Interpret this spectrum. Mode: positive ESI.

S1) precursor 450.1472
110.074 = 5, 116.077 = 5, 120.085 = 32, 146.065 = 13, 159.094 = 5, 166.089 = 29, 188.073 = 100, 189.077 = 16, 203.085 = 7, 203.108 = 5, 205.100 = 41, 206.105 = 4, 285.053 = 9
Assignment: No formula scored well. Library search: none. It comes off at 56 s.

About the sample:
Organism: Mus musculus
MS platform: impact
Study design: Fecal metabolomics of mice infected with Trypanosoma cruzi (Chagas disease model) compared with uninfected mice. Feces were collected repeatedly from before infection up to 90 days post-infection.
Extract: 50% methanol
Material: feces
Latitude and longitude as deposited: 32.84 N, 117.26 W
Time: day 49 post-infection
Infection phase: post
Method: LC-MS C18 positive ESI, maXis Impact
Health: Chagas disease (infected)
Treatment: Trypanosoma cruzi infection (CL+Luc)
MassIVE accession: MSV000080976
